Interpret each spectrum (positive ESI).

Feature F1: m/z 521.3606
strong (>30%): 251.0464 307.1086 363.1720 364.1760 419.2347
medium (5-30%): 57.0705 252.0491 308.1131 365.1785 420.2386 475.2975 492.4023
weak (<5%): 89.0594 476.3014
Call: Composition C32H50NaO4+; not identified further. Another ion of the same compound would help confirm this. RT 5.2 min.

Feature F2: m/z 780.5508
strong (>30%): 86.0965 [C5H12N+] 146.9817 [C2H5NaO4P+]
medium (5-30%): 59.0497 [C3H7O+] 67.0548 [C5H7+] 81.0700 [C6H9+] 95.0855 [C7H11+] 519.2574 597.4847
weak (<5%): 85.1019
Call: Ion C42H80NNaO8P+, likely [M+Na]+ of C42H80NO8P; structure open. Class: Glycerophospholipids. (p = 0.75). RT 5.2 min.

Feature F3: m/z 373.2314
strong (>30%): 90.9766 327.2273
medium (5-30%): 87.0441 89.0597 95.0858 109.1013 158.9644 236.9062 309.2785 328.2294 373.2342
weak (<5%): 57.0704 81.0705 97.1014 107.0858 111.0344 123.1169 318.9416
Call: Neutral losses: CH2O2 to 327.2273. Small ions: 109.1013 C8H13+, 95.0858 C7H11+, 89.0597 C4H9O2+, 87.0441 C4H7O2+. No formula scored well. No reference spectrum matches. RT 5.2 min.

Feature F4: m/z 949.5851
strong (>30%): 251.0467 [C12H12O4P+] 307.1084 363.1724 419.2349
medium (5-30%): 57.0703 [C4H9+] 308.1116 364.1768 420.2378 475.2953
weak (<5%): 252.0496
Call: Ion formula probably C56H87O8P2+. (p = 0.68). RT 5.2 min.
Chance of each structure for C28H43O4P [2M+H]+: 0.30 bis(2,4-ditert-butylphenyl) hydrogen phosphate, CC(C)(C)c1ccc(OP(=O)(O)Oc2ccc(C(C)(C)C)cc2C(C)(C)C)c(C(C)(C)C)c1 | 0.70 not listed

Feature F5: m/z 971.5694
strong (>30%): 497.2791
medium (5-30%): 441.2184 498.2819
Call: Ion C56H86NaO8P2+, likely [2M+Na]+ of C28H43O4P; structure open. Another ion of the same compound would help confirm this. (p = 0.76). RT 5.2 min.

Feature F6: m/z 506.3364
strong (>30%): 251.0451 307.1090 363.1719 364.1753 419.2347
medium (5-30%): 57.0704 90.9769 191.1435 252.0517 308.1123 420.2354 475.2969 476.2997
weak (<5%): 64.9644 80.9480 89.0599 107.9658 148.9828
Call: Neutral losses: CH5N to 475.2969. Small ions: 57.0704 C4H9+. No formula scored well. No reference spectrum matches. RT 5.2 min.

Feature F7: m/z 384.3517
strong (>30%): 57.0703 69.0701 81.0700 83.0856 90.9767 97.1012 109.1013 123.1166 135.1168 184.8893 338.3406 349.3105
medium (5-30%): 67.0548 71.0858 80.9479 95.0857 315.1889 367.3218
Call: Small ions: 135.1168 C10H15+, 123.1166 C9H15+, 109.1013 C8H13+, 97.1012 C7H13+, 95.0857 C7H11+, 83.0856 C6H11+, 81.0700 C6H9+, 71.0858 C5H11+, 69.0701 C5H9+, 67.0548 C5H7+, 57.0703 C4H9+. No formula scored well. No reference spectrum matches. RT 5.3 min.

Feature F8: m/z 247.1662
strong (>30%): 124.0869 [C6H10N3+]
medium (5-30%): 87.0441 101.0597 125.0907 172.0966 186.1125
weak (<5%): 148.0867 [C8H10N3+ loss of C4H9N3]
Call: Ion formula probably C12H19N6+. Another ion of the same compound would help confirm this. (p = 0.72). RT 5.3 min.

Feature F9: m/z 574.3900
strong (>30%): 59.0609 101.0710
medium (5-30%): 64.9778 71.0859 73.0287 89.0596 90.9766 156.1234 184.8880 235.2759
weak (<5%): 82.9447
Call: Small ions: 101.0710 C4H9N2O+, 89.0596 C4H9O2+, 73.0287 C3H5O2+, 71.0859 C5H11+, 59.0609 C2H7N2+. No formula scored well. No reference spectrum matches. RT 5.3 min.

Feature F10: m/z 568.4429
strong (>30%): 57.0703 [C4H9+] 71.0858 [C5H11+] 73.0287 [C3H5O2+] 89.0597 [C4H9O2+] 90.9766 133.0860 [C6H13O3+] 158.9642 226.9518
medium (5-30%): 85.1015 [C6H13+] 177.1118 [C8H17O4+] 205.1074 [C9H17O5+] 327.2017 [C14H31O8+] 471.0619
weak (<5%): 80.0830 111.1175 [C8H15+] 159.8745 193.8851 337.1035
Call: Ion formula probably C29H62NO9+. (p = 0.68). RT 5.3 min.

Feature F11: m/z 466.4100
strong (>30%): 89.0597 133.0859
medium (5-30%): 57.0704 [C4H9+] 71.0859 [C5H11+] 73.0286 [C3H5O2+] 85.1014 [C6H13+] 239.1491 [C10H23O6+] 314.1052
weak (<5%): 59.0496 [C3H7O+] 87.0442 90.9768 96.9281 97.1011 [C7H13+] 245.7705 292.7335 422.1653 449.3864 [C25H53O6+ loss of NH3]
Call: [M+NH4]+ of C25H52O6; a weak lead is CCCCCCCCCCCCCCCOCCOCCOCCOCCOCCO or something close to it. Class: Organooxygen compounds. (p = 0.57). RT 5.3 min.
Chance of each structure for C25H52O6 [M+NH4]+: 0.57 CCCCCCCCCCCCCCCOCCOCCOCCOCCOCCO | 0.43 not listed

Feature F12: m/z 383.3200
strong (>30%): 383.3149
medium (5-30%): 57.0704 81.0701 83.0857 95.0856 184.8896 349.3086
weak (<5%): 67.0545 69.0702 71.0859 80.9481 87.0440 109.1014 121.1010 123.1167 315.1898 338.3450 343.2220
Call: Small ions: 123.1167 C9H15+, 121.1010 C9H13+, 109.1014 C8H13+, 95.0856 C7H11+, 87.0440 C4H7O2+, 83.0857 C6H11+, 81.0701 C6H9+, 71.0859 C5H11+, 69.0702 C5H9+, 67.0545 C5H7+, 57.0704 C4H9+. No formula scored well. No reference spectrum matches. RT 5.3 min.

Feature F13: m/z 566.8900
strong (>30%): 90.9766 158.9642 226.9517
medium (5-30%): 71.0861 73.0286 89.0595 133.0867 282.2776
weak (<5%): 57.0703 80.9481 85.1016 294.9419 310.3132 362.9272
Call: Likely inorganic or metal-containing ion. (p = 0.80). RT 5.3 min.

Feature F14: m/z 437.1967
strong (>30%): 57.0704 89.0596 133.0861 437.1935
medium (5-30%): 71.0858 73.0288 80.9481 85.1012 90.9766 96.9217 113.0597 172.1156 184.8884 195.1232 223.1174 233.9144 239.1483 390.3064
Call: Small ions: 89.0596 C4H9O2+, 85.1012 C6H13+, 73.0288 C3H5O2+, 71.0858 C5H11+, 57.0704 C4H9+. Possible markers: 89.0596 (polyethylene glycol unit). Candidate ion formulas, none certain: C26H29O6+, score 0.33. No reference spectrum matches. RT 5.3 min.

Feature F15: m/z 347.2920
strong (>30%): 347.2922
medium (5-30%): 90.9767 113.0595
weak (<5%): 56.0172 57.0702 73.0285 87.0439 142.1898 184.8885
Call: Composition C21H40NaO2+; not identified further. Another ion of the same compound would help confirm this. RT 5.3 min.

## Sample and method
Acquired on: Q Exactive
Run type: blank
Method: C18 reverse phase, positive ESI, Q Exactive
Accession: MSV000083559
